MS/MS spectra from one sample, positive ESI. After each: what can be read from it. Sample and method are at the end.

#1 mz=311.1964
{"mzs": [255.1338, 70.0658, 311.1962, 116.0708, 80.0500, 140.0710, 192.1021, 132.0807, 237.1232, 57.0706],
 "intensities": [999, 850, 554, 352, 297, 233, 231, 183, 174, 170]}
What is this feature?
[M+H]+ of C16H26N2O4; best candidate, uncertain: Cetamolol, CNC(=O)COc1ccccc1OCC(O)CNC(C)(C)C. Likely class: Carboxylic acids and derivatives. Estimated probability 0.58. RT 233 s.
Possible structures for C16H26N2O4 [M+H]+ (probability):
  Cetamolol, CNC(=O)COc1ccccc1OCC(O)CNC(C)(C)C (0.58)
  none of these (0.42)
Assigned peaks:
  57.0706: C4H9+
  70.0658: C4H8N+
  80.0500: C5H6N+
  116.0708: C5H10NO2+
  132.0807: C9H10N+
  140.0710: C7H10NO2+
  192.1021: C11H14NO2+
  237.1232: C12H17N2O3+ (C4H10O lost)
  255.1338: C12H19N2O4+ (C4H8 lost)
  311.1962: C16H27N2O4+ (precursor)

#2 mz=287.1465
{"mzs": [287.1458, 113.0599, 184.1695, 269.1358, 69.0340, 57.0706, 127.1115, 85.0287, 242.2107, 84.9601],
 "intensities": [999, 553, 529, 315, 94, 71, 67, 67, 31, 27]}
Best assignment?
Ion formula probably C12H24NaO6+. Estimated probability 0.90. RT 233 s.
Assigned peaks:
  57.0706: C4H9+
  69.0340: C4H5O+
  85.0287: C4H5O2+
  113.0599: C6H9O2+
  127.1115: C8H15O+
  269.1358: C12H22NaO5+ (H2O lost)
  287.1458: C12H24NaO6+ (precursor)

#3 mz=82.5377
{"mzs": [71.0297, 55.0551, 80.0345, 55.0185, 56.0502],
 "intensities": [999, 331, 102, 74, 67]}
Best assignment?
Unassigned. RT 234 s.

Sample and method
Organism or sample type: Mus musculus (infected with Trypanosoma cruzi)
Mass spectrometer: Q Exactive
Preparation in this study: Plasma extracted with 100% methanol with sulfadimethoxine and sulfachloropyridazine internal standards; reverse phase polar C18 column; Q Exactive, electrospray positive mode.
Run details: material: blood plasma; treatment: carnitine; health: acute Chagas disease; latitude and longitude as deposited: 35.19 N, 97.44 W; method: polar C18, positive mode, Q Exactive; extract: methanol (100%)
Project: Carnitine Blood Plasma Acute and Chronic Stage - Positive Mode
